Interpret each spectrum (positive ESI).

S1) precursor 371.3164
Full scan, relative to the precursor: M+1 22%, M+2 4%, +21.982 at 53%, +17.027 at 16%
129.055, 100 <C6H9O3+> / 147.066, 84 <C6H11O4+> / 101.060, 47 <C5H9O2+> / 71.086, 40 <C5H11+> / 111.045, 39 <C6H7O2+> / 268.264, 38 / 171.102, 32 <C9H15O3+> / 57.071, 27 <C4H9+> / 91.058, 14 / 189.113, 9 <C9H17O4+> / 285.010, 9 / 231.160, 8 <C12H23O4+> / 133.105, 7 / 89.060, 6 / 96.963, 6 / 73.048, 4 / 164.921, 4 / 329.084, 4 / 55.055, 4 / 166.917, 4 / 345.069, 3 / 82.946, 3 / 83.050, 3 / 95.086, 3 / 96.966, 2 / 207.123, 2 / 107.967, 2 / 114.074, 2 / 59.050, 2 / 133.086, 2 / 81.070, 2 / 69.071, 2 / 83.086, 2 / 329.301, 2 / 303.023, 2 / 104.982, 2
Call: Tentatively Di(2-ethylhexyl) adipate, CCCCC(CC)COC(=O)CCCCC(=O)OCC(CC)CCCC (C22H42O4, [M+H]+). Likely class: Fatty Acyls. Estimated probability 0.68. Observed at 6.6 min. Collision energy 27.5.
Candidates for C22H42O4 [M+H]+, with the chance of each: 68% Di(2-ethylhexyl) adipate, CCCCC(CC)COC(=O)CCCCC(=O)OCC(CC)CCCC; 8% Dioctyl adipate, CCCCCCCCOC(=O)CCCCC(=O)OCCCCCCCC; 24% other

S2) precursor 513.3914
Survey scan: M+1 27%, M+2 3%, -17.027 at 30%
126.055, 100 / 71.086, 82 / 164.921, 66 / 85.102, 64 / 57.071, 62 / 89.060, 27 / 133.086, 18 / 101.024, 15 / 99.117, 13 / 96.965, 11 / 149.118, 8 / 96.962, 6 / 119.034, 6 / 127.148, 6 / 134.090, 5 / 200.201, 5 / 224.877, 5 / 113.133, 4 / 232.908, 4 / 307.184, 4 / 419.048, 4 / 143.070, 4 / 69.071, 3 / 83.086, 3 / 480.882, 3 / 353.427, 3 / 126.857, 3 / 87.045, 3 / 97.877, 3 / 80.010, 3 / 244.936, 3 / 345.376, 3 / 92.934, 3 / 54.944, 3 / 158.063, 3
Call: Low-mass fragments fit 149.118 C7H17O3+, 133.086 C6H13O3+, 127.148 C9H19+, 126.055 C6H8NO2+, 119.034 C4H7O4+, 101.024 C4H5O3+, 99.117 C7H15+, 89.060 C4H9O2+, 85.102 C6H13+. Observed at 6.8 min. Collision energy 27.5.

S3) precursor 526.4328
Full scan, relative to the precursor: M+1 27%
133.086, 100 / 89.060, 86 / 102.092, 67 / 96.963, 27 / 177.112, 22 / 149.118, 16 <C7H17O3+> / 202.108, 14 <C9H16NO4+> / 123.117, 11 <C9H15+> / 57.071, 10 <C4H9+> / 71.086, 9 <C5H11+> / 85.102, 9 <C6H13+> / 322.827, 8 / 340.320, 7 / 284.186, 7 <C15H26NO4+> / 84.081, 7 / 107.071, 7 <C4H11O3+> / 334.728, 6 / 184.170, 6 <C11H22NO+> / 327.202, 5 <C14H31O8+> / 90.977, 5 / 376.269, 5 / 87.081, 5 <C5H11O+> / 128.954, 5 / 164.921, 4 / 87.045, 4 <C4H7O2+> / 128.107, 4 / 227.201, 4 <C14H27O2+> / 283.176, 4 / 130.087, 4 / 459.088, 4 / 283.795, 4 / 83.086, 4 / 121.123, 4 / 379.249, 4 / 142.067, 3 / 402.969, 3
Call: Ion formula C27H60NO8+; adduct and structure open. Likely class: Organooxygen compounds. A better scan would help confirm this. Estimated probability 0.96. Observed at 7.4 min. Collision energy 27.5.

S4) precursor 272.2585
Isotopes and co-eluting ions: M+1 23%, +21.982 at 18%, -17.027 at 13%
272.259, 100 <precursor> / 104.071, 19 <C4H10NO2+> / 58.066, 6 <C3H8N+> / 57.071, 4 <C4H9+> / 254.249, 3 <C16H32NO+> / 90.977, 3 / 96.962, 2 / 71.086, 2 <C5H11+> / 85.102, 2 <C6H13+> / 96.966, 2 / 212.165, 1 / 90.056, 1 <C3H8NO2+> / 95.086, 1 <C7H11+> / 123.117, 1 <C9H15+> / 67.055, 1 <C5H7+> / 218.199, 1 / 88.076, 1 / 99.045, 1 / 100.076, 1 / 195.138, 1 / 255.117, 1 / 187.173, 1 / 81.071, 1 / 254.212, 1 / 214.795, 1 / 83.086, 1 / 236.816, 1
Call: [M+H]+ of C16H33NO2; probably 2-(Dodecyldimethylammonio)acetate, CCCCCCCCCCCC[N+](C)(C)CC(=O)[O-] or a near isomer. Estimated probability 0.72. Observed at 10.2 min. Collision energy 27.5.
Candidates for C16H33NO2 [M+H]+, with the chance of each: 72% 2-(Dodecyldimethylammonio)acetate, CCCCCCCCCCCC[N+](C)(C)CC(=O)[O-]; 28% other

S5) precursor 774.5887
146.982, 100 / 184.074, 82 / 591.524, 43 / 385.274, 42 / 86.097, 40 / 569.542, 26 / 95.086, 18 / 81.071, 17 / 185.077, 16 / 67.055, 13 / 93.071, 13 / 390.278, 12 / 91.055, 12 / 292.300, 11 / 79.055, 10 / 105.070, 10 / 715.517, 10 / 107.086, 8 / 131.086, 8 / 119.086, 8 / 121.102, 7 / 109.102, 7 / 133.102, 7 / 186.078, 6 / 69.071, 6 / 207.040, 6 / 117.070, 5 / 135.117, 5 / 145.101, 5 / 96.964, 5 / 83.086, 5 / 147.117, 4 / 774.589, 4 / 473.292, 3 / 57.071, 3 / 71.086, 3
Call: Low-mass fragments fit 145.101 C11H13+, 135.117 C10H15+, 133.102 C10H13+, 131.086 C10H11+, 121.102 C9H13+, 119.086 C9H11+, 117.070 C9H9+, 109.102 C8H13+, 107.086 C8H11+, 105.070 C8H9+, 95.086 C7H11+, 93.071 C7H9+, 91.055 C7H7+, 86.097 C5H12N+, 81.071 C6H9+. The spectrum may be mixed. Observed at 10.4 min. Collision energy 27.5.

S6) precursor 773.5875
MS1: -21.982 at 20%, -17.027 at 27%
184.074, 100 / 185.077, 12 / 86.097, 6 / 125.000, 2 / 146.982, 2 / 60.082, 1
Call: Best ion formula, uncertain: C43H83NO8P+. Observed at 10.4 min. Collision energy 27.5.

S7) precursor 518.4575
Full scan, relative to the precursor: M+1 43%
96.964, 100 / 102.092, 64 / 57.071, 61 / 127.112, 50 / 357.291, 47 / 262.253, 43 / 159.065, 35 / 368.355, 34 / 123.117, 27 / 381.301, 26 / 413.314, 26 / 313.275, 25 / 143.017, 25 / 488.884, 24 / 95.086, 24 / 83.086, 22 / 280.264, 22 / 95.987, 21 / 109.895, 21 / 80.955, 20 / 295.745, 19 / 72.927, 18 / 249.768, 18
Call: Low-mass fragments fit 159.065 C7H11O4+, 127.112 C8H15O+, 123.117 C9H15+, 102.092 C5H12NO+. Observed at 10.5 min. Collision energy 27.5.

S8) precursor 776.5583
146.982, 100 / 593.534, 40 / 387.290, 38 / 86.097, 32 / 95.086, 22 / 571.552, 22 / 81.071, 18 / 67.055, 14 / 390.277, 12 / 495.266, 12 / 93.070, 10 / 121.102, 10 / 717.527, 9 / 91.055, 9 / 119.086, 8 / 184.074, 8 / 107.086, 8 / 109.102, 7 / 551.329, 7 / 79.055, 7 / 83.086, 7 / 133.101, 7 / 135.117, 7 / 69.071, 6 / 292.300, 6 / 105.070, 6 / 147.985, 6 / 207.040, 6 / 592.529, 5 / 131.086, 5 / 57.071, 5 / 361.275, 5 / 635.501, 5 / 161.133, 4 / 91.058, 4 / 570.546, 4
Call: Best ion formula, uncertain: C45H79NO7P+. The spectrum may be mixed. Observed at 10.8 min. Collision energy 27.5.

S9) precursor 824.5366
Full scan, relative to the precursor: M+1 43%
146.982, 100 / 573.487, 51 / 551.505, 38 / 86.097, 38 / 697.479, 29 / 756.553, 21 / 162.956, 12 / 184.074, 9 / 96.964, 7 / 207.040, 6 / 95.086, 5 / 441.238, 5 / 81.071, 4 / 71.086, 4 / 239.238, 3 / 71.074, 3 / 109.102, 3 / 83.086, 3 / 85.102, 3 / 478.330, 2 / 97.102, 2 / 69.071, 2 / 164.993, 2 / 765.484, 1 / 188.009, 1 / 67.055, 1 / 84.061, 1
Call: Low-mass fragments fit 95.086 C7H11+, 86.097 C5H12N+. Observed at 11.3 min. Collision energy 27.5.

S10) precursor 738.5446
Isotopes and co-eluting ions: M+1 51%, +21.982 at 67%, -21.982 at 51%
184.074, 100 <C5H15NO4P+> / 361.274, 45 <C23H37O3+> / 378.278, 34 <C19H41NO4P+> / 95.086, 29 <C7H11+> / 81.071, 28 <C6H9+> / 280.301, 23 <C19H38N+> / 119.086, 21 <C9H11+> / 67.055, 21 <C5H7+> / 91.055, 20 <C7H7+> / 203.180, 19 <C15H23+> / 121.102, 18 <C9H13+> / 93.071, 17 <C7H9+> / 107.086, 17 <C8H11+> / 133.102, 17 <C10H13+> / 105.070, 16 <C8H9+> / 129.055, 16 <C6H9O3+> / 79.055, 14 <C6H7+> / 69.071, 13 <C5H9+> / 131.086, 11 <C10H11+> / 97.065, 11 <C6H9O+> / 109.102, 11 <C8H13+> / 146.982, 10 / 186.078, 10 / 83.086, 10 <C6H11+> / 135.117, 9 <C10H15+> / 147.117, 9 <C11H15+> / 185.077, 9 / 157.102, 9 <C12H13+> / 293.285, 8 <C20H37O+> / 96.963, 8 / 86.097, 8 <C5H12N+> / 269.227, 7 <C20H29+> / 117.070, 7 <C9H9+> / 69.034, 7 <C4H5O+> / 57.071, 6 <C4H9+> / 175.149, 6 <C13H19+>
Call: Best ion formula, uncertain: C42H77NO7P+. Likely class: Glycerophospholipids. Estimated probability 0.83. Observed at 11.5 min. Collision energy 27.5.

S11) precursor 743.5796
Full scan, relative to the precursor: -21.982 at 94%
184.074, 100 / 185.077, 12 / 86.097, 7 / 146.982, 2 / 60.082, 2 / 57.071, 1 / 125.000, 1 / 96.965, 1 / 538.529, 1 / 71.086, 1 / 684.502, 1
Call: [M+H]+ of PC O-34:3, C42H80NO7P. What was isolated is the M+1 isotope of that ion. Estimated probability 0.92. Observed at 12.3 min. Collision energy 27.5.

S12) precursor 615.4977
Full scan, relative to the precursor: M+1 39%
615.497, 100 <precursor> / 89.060, 18 / 133.086, 16 / 65.914, 14 / 96.964, 8 / 343.132, 6 / 71.086, 5 <C5H11+> / 177.113, 4 / 87.045, 4 <C4H7O2+> / 65.912, 4 / 57.071, 3 <C4H9+> / 149.118, 3 <C7H17O3+> / 337.275, 3 <C21H37O3+> / 83.086, 2 <C6H11+> / 85.102, 2 <C6H13+> / 216.924, 2 / 107.071, 2 <C4H11O3+> / 134.090, 2 / 95.086, 2 <C7H11+> / 131.064, 2 / 429.036, 2 / 121.123, 2 / 187.041, 2 / 131.154, 2 / 516.080, 2 / 392.392, 2 / 322.164, 2 / 478.423, 2 / 265.226, 2 / 212.083, 2 / 169.989, 2 / 102.068, 2
Call: Likely formula C37H68O5 ([M+Na]+, ion C37H68NaO5+). Likely class: Glycerolipids. A better scan would help confirm this. Estimated probability 0.86. Observed at 12.4 min. Collision energy 27.5.

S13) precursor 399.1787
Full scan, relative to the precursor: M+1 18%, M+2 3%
296.296, 100 / 57.071, 44 <C4H9+> / 80.948, 41 / 199.073, 40 <C8H16KO3+> / 90.977, 32 / 101.097, 29 <C6H13O+> / 96.963, 29 / 83.086, 28 <C6H11+> / 129.055, 28 <C6H9O3+> / 164.921, 21 / 101.060, 20 <C5H9O2+> / 71.086, 18 <C5H11+> / 95.086, 16 <C7H11+> / 399.179, 15 <precursor> / 87.081, 15 <C5H11O+> / 175.016, 14 <C8H8KO2+> / 143.010, 14 <C4H8KO3+> / 85.102, 13 <C6H13+> / 120.004, 13 / 81.071, 13 <C6H9+> / 119.107, 13 <C6H15O2+> / 147.065, 12 <C6H11O4+> / 382.172, 12 / 137.133, 11 <C10H17+>
Call: Ion formula C18H32KO7+; adduct and structure open. Likely class: Carboxylic acids and derivatives. This ion alone may not settle the call. Estimated probability 0.97. Observed at 14.5 min. Collision energy 27.5.

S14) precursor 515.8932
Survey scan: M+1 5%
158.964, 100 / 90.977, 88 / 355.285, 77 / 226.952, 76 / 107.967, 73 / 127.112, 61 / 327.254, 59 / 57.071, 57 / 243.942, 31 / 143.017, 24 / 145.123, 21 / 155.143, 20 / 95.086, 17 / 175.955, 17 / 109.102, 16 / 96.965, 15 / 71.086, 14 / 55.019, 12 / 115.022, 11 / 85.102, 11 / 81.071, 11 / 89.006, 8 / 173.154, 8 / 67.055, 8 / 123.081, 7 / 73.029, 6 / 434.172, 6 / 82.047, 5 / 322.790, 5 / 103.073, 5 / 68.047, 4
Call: Probably not a sample metabolite as such: salt cluster ion, C6H6NO15Na8+. Estimated probability 0.73. Observed at 16.4 min. Collision energy 27.5.

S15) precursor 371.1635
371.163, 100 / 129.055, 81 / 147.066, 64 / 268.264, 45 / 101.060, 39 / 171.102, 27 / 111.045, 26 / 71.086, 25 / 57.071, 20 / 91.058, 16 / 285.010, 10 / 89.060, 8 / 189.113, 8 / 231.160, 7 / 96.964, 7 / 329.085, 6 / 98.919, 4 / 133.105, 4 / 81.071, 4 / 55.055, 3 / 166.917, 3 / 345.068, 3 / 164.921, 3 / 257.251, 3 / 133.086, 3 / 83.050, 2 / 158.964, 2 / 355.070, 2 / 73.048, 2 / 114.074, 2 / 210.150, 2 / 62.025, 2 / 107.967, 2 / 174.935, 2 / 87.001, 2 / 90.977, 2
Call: Low-mass fragments fit 171.102 C9H15O3+, 147.066 C6H11O4+, 129.055 C6H9O3+, 111.045 C6H7O2+, 101.060 C5H9O2+, 89.060 C4H9O2+. The spectrum may be mixed. Observed at 16.5 min. Collision energy 27.5.

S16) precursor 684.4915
135.117, 100 <C10H15+> / 359.029, 71 / 89.060, 67 <C4H9O2+> / 133.086, 61 <C6H13O3+> / 57.071, 41 <C4H9+> / 91.058, 39 / 65.971, 35 / 239.095, 30 <C15H13NO2+•> / 121.102, 28 <C9H13+> / 95.086, 27 <C7H11+> / 411.348, 26 / 71.086, 23 <C5H11+> / 225.044, 23 / 109.102, 22 <C8H13+> / 523.475, 21 / 83.086, 20 <C6H11+> / 191.180, 20 <C14H23+> / 107.086, 19 <C8H11+> / 439.379, 19 / 218.920, 18 / 355.071, 18 / 177.113, 17 <C8H17O4+> / 226.952, 17 / 419.087, 17 / 81.071, 16 <C6H9+> / 216.923, 16 / 167.056, 14 <C5H11O6+> / 133.105, 13 / 69.071, 13 <C5H9+> / 96.965, 13 / 429.090, 12 / 285.010, 12 / 85.102, 11 <C6H13+> / 73.048, 11 / 149.133, 11 <C11H17+> / 383.316, 10
Call: Best ion formula, uncertain: C34H70NO12+. The call may need more than this one scan. Estimated probability 0.71. The spectrum may be mixed. Observed at 16.6 min. Collision energy 27.5.

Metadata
Organism: Homo sapiens
Instrument: Thermo Q Exactive Orbitrap
Study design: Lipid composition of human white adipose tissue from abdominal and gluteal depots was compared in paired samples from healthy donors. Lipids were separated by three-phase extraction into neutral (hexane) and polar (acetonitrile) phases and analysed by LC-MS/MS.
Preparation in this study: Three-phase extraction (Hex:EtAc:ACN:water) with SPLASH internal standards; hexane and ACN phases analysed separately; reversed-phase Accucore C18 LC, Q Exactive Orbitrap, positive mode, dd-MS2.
Extract: acetonitrile phase (polar lipids)
Clinical group: healthy
Material: adipose tissue
Sample metadata: extraction phase: ACN
Project: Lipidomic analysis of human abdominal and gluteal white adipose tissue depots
